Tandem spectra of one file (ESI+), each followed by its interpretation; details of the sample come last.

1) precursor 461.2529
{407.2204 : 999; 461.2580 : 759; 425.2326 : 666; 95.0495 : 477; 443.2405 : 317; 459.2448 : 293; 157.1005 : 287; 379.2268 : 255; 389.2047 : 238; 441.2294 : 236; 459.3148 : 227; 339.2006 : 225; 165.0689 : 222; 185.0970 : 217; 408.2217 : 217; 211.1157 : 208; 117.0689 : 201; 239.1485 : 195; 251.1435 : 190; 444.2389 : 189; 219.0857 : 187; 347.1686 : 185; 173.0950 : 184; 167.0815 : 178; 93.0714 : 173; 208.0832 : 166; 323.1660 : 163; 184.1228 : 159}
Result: Fragments: 425.2326 C26H33O5+, 407.2204 C26H31O4+. Ion formula probably C26H37O7+. Retention time: 3.0 min.

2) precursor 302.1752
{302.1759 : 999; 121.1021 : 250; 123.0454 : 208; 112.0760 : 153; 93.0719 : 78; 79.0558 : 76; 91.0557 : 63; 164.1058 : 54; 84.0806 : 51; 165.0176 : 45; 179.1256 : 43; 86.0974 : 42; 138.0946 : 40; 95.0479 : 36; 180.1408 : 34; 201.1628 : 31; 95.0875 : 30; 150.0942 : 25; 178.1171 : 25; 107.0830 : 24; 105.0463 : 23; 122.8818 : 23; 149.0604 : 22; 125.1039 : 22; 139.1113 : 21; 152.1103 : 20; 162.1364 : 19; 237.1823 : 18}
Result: Fragment formulas: 149.0604 C9H9O2+, 139.1113 C9H15O+, 121.1021 C9H13+, 112.0760 C6H10NO+, 86.0974 C5H12N+, 84.0806 C5H10N+. Composition C18H24NO3+; not identified further. Retention time: 3.1 min.

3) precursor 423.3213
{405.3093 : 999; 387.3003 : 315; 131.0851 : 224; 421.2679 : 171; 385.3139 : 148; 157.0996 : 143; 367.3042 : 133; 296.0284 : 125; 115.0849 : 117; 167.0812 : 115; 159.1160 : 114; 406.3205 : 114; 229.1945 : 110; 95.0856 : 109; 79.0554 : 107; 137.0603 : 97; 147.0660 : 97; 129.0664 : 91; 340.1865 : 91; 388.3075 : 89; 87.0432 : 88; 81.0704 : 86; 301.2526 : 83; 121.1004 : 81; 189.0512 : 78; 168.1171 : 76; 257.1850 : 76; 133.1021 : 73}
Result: Composition C24H43N2O4+; not identified further. This scan alone may not settle the call. Retention time: 3.2 min.

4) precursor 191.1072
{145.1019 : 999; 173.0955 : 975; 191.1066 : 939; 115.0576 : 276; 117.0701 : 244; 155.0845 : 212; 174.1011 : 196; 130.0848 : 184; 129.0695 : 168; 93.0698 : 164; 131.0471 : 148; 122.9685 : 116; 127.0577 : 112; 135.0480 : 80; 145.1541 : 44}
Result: Composition C12H15O2+; not identified further. This scan alone may not settle the call. Retention time: 3.3 min.

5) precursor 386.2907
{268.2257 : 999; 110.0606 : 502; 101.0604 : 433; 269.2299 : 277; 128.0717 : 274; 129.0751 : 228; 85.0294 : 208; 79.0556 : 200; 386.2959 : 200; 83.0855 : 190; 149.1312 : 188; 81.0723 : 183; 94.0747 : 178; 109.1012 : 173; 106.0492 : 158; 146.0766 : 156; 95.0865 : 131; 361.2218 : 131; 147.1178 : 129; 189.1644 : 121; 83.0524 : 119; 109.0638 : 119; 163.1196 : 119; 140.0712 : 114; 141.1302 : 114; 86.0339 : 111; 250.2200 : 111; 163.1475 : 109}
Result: Assigned ions: 128.0717 C6H10NO2+, 110.0606 C6H8NO+, 101.0604 C5H9O2+. Ion formula probably C21H40NO5+. Retention time: 3.9 min.

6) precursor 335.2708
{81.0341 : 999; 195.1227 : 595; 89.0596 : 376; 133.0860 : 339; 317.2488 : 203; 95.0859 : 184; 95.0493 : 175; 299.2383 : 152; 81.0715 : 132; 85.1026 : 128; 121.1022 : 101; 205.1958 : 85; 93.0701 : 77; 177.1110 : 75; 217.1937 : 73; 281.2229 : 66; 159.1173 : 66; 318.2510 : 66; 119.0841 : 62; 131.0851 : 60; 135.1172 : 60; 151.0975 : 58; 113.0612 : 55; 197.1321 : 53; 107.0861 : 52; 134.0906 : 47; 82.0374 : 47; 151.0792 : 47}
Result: Low-mass fragments fit 95.0859 C7H11+, 89.0596 C4H9O2+, 81.0341 C5H5O+. Possible markers: 89.0596 (polyethylene glycol unit). Retention time: 4.0 min.

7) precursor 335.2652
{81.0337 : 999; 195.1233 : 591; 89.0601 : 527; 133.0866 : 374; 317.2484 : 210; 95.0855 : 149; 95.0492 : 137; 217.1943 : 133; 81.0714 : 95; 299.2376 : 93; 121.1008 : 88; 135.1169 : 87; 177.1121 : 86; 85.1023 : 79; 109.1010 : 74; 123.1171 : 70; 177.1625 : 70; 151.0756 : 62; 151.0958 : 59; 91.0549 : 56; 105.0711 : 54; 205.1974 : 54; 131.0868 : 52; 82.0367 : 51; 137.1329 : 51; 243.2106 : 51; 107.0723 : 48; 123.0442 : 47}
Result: Low-mass fragments fit 133.0866 C6H13O3+, 95.0855 C7H11+, 89.0601 C4H9O2+. Possible markers: 133.0866 (polyethylene glycol unit), 89.0601 (polyethylene glycol unit). Retention time: 4.1 min.

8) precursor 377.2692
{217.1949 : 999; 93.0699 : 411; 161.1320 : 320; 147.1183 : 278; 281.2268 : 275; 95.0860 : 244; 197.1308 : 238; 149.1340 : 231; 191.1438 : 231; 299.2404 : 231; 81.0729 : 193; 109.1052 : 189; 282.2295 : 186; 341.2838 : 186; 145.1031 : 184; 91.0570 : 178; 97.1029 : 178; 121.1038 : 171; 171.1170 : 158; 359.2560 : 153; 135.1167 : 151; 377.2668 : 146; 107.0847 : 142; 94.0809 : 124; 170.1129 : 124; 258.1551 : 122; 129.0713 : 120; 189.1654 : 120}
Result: Fragment formulas: 217.1949 C16H25+, 93.0699 C7H9+. Composition C23H37O4+; not identified further. Retention time: 4.2 min.

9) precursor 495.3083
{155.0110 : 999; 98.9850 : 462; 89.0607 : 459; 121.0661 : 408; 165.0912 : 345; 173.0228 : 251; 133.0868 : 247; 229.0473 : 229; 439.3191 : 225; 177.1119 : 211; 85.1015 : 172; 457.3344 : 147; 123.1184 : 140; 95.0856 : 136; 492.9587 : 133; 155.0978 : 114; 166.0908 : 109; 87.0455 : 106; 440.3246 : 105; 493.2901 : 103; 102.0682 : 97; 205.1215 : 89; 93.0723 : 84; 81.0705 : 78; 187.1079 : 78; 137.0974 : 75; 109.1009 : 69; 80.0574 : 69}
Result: A weak lead: LPG O-18:2, C24H47O8P, [M+H]+. Confidence 0.58. Retention time: 4.2 min.

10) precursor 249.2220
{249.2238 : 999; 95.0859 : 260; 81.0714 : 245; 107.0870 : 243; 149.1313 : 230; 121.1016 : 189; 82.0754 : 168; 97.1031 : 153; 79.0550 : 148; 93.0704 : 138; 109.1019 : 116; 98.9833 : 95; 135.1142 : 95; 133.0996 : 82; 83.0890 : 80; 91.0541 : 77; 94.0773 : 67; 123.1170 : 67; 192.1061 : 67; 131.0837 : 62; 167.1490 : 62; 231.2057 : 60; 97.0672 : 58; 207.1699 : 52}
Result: Composition C17H29O+; not identified further. This scan alone may not settle the call. Retention time: 4.2 min.

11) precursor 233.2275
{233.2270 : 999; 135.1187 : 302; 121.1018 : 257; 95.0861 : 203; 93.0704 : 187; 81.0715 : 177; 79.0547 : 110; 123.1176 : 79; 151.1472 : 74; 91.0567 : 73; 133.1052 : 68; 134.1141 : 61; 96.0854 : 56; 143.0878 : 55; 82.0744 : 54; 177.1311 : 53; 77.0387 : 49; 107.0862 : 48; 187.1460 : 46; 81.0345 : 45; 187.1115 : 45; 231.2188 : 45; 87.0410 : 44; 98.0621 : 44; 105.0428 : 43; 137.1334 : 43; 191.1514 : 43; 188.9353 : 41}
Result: Composition C17H29+; not identified further. This scan alone may not settle the call. Retention time: 4.3 min.

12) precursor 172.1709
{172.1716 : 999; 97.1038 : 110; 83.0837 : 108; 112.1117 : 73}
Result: Ion formula probably C10H22NO+. Possibly formed in the source. Retention time: 4.5 min.

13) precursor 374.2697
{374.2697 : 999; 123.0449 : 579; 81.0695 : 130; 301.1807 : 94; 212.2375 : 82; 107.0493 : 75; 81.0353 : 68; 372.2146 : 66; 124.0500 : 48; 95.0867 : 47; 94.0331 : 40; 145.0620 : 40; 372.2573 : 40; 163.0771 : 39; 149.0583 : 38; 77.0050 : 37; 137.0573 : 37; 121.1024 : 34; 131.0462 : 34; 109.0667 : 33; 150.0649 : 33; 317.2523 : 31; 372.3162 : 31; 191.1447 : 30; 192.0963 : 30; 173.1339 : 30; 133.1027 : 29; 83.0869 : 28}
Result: Peaks explained: 301.1807 C19H25O3+, 212.2375 C14H30N+, 123.0449 C7H7O2+, 107.0493 C7H7O+, 95.0867 C7H11+, 81.0695 C6H9+. Likely formula C23H35NO3 ([M+H]+, ion C23H36NO3+). Confidence 0.79. Retention time: 4.5 min.

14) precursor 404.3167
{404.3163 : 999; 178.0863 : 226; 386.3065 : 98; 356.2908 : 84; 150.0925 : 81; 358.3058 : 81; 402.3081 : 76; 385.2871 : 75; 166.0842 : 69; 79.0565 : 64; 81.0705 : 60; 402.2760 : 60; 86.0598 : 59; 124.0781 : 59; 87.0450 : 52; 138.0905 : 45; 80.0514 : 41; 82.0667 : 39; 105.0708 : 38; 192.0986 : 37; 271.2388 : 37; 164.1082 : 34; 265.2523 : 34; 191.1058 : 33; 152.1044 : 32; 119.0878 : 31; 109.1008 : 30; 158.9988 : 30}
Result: Peaks explained: 386.3065 C25H40NO2+, 178.0863 C10H12NO2+, 150.0925 C9H12NO+. Composition C25H42NO3+; not identified further. Retention time: 5.1 min.

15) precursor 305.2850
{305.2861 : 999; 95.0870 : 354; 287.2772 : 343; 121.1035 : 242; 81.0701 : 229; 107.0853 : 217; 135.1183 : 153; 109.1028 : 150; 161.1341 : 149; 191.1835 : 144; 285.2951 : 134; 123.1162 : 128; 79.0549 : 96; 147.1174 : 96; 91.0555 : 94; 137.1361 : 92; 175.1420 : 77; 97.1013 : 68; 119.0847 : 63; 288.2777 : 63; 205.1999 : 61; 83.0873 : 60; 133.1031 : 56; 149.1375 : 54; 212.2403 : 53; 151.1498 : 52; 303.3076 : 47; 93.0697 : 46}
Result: Composition C21H37O+; not identified further. This scan alone may not settle the call. Retention time: 5.1 min.

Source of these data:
Organism or sample type: Homo sapiens
MS platform: maXis
Preparation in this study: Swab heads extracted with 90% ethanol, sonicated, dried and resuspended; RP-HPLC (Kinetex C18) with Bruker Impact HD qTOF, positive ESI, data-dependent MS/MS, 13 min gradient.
Material: feces (swab extract)
Method: RP C18 LC-MS/MS positive, maXis qTOF
Extract: 90% ethanol
Data set: AMG 500 antibiotics 09222016
